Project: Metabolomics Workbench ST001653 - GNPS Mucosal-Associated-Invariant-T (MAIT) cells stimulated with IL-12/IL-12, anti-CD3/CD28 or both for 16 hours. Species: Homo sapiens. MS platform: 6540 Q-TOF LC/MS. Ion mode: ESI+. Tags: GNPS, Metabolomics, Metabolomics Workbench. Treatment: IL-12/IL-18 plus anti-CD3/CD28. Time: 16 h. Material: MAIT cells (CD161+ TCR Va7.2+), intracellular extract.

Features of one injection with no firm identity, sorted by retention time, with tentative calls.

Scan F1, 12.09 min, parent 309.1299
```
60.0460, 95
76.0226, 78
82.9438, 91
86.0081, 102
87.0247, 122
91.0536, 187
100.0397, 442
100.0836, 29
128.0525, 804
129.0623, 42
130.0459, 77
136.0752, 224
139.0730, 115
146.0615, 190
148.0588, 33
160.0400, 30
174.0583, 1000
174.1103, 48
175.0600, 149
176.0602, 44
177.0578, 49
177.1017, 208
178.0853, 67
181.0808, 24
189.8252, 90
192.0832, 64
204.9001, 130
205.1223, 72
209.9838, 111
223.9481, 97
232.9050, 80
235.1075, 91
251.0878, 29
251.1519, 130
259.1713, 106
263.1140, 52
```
Small ions: 100.0397 C4H6NO2+, 91.0536 C7H7+. Possible markers: 91.0536 (benzyl or tropylium). Tentative formulas, best first: C12H25N2O3S2+ (score 0.10, explains 45%).

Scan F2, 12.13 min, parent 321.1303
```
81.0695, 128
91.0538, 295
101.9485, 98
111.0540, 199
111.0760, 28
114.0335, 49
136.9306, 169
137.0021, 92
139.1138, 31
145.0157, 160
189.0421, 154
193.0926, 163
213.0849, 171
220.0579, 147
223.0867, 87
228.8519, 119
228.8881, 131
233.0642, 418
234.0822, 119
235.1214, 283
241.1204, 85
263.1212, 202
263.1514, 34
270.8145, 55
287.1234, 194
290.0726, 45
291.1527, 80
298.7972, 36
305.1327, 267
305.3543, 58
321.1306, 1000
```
Small ions: 91.0538 C7H7+, 81.0695 C6H9+. Possible markers: 91.0538 (benzyl or tropylium).

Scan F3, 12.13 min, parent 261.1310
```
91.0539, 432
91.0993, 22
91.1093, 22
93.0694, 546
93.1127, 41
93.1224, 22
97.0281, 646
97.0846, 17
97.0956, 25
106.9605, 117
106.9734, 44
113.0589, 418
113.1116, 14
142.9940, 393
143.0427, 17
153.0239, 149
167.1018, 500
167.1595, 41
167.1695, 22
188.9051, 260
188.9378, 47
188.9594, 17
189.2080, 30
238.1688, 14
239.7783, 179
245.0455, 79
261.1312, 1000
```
Small ions: 93.0694 C7H9+, 91.0539 C7H7+. Possible markers: 91.0539 (benzyl or tropylium).

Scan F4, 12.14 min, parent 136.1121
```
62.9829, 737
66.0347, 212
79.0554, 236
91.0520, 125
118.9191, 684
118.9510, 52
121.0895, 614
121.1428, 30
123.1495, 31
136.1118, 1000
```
Ion formula C9H14N+; adduct and structure open.

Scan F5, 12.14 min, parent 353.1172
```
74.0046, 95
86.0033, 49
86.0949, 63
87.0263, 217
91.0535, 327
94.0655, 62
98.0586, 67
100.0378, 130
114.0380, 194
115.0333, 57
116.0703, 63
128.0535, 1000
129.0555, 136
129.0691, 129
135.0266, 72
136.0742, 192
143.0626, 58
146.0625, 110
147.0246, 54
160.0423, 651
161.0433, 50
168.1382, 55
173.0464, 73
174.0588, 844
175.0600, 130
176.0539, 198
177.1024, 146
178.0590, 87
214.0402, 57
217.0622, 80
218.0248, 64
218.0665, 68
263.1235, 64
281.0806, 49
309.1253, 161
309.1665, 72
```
Peaks explained: 174.0588 C7H12NO2S+, 128.0535 C6H10NS+. [M+H]+ of C16H20N2O5S; best candidate, uncertain: Benzylpenicilloic acid, CC1(C)SC(C(NC(=O)Cc2ccccc2)C(=O)O)NC1C(=O)O. Class: Carboxylic acids and derivatives. Confidence 0.66.
Ranked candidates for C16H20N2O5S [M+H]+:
- Benzylpenicilloic acid, CC1(C)SC(C(NC(=O)Cc2ccccc2)C(=O)O)NC1C(=O)O: 0.66
- CC1(C)C(C(=O)O)N2C(=O)C(NC(=O)Cc3ccccc3)C2[SH]1O: 0.07
- something else: 0.27

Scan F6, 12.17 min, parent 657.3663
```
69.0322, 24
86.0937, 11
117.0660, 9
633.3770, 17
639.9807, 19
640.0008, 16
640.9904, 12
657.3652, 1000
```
Ion formula C28H58NaO15+; adduct and structure open. This ion alone may not settle the call.

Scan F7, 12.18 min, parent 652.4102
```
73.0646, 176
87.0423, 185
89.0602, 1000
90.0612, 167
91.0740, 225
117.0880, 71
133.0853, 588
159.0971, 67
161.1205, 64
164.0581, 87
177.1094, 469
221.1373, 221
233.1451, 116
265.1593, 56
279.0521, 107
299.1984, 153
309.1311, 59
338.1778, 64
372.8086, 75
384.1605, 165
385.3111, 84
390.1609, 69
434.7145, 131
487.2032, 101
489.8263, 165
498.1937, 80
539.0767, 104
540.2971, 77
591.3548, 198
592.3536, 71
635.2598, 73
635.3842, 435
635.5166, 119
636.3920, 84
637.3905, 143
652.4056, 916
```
Precursor loses NH3 to 635.3842. Small ions: 89.0602 C4H9O2+. Possible markers: 89.0602 (polyethylene glycol unit).

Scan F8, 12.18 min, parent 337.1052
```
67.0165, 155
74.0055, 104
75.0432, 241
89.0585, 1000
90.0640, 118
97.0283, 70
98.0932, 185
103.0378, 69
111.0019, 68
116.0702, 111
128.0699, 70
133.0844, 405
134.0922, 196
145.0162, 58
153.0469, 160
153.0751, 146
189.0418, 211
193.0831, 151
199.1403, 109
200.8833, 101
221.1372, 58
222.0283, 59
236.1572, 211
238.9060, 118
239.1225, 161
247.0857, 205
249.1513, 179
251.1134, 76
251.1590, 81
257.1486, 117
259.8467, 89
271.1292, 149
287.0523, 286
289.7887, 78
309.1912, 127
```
Precursor loses SO3 to 257.1486. Small ions: 116.0702 C5H10NO2+.

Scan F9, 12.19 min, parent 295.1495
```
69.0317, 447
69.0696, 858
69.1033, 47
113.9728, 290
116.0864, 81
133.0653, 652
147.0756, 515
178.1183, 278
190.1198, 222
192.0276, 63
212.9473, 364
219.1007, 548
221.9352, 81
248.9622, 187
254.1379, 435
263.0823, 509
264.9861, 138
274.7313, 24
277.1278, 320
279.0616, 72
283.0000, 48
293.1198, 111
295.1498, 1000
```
Small ions: 147.0756 C5H11N2O3+, 69.0696 C5H9+.

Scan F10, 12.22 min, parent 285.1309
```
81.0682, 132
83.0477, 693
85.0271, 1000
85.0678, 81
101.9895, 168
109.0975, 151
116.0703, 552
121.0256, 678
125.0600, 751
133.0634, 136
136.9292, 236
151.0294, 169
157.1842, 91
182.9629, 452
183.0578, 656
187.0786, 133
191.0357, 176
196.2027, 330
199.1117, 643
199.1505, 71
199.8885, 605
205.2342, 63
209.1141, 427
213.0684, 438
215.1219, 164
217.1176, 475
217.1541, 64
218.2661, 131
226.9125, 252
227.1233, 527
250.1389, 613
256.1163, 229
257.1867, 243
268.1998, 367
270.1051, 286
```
Small ions: 116.0703 C5H10NO2+.

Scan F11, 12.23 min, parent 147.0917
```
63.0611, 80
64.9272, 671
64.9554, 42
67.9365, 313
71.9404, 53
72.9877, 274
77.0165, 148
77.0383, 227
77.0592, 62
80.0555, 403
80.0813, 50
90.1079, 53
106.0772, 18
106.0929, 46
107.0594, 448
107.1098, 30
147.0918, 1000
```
Tentative composition C9H11N2+. A better scan would help confirm this. Much of the strong signal is not assigned to this ion.

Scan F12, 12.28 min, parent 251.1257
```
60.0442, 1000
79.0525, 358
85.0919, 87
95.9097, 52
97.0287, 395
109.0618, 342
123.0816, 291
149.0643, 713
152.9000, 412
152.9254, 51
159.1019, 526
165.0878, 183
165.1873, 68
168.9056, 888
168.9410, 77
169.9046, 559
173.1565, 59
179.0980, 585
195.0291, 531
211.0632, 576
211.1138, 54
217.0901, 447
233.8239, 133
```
Tentative composition C12H20NaO4+. A better scan would help confirm this. Much of the strong signal is not assigned to this ion.

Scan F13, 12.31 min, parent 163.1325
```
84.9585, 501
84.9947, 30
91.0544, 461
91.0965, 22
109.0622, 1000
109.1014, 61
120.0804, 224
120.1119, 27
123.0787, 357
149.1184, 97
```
Not annotated.

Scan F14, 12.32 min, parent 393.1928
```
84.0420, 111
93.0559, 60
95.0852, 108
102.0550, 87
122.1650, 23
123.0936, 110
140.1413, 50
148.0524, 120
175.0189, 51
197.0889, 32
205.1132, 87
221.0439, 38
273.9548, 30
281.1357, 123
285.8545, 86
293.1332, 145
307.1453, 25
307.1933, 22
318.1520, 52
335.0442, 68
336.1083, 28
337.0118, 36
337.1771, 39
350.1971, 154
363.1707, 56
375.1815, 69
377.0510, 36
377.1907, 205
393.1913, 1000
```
Precursor loses H2O to 375.1815, C3H2O3 to 307.1933. Small ions: 102.0550 C4H8NO2+, 95.0852 C7H11+.

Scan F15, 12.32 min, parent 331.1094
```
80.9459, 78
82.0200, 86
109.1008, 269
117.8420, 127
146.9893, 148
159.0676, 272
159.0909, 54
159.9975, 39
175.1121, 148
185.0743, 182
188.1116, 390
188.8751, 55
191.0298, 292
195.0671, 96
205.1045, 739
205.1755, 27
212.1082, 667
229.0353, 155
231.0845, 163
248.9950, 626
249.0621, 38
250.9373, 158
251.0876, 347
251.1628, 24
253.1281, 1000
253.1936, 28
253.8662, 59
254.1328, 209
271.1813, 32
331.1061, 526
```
Small ions: 159.0909 C10H11N2+, 109.1008 C8H13+.

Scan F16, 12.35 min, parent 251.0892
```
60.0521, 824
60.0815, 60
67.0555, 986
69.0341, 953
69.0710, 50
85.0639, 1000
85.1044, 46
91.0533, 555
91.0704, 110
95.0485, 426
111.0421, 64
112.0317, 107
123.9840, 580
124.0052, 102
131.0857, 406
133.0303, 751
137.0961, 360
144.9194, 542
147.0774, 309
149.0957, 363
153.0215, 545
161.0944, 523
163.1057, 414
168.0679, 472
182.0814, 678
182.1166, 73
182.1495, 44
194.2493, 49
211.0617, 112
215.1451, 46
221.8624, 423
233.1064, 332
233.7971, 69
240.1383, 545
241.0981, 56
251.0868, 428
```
Main product ions: 161.0944 C9H14NaO+, 131.0857 C10H11+, 95.0485 C6H7O+, 91.0533 C7H7+, 85.0639 C5H9O+, 69.0341 C4H5O+. Tentative composition C11H16NaO5+.
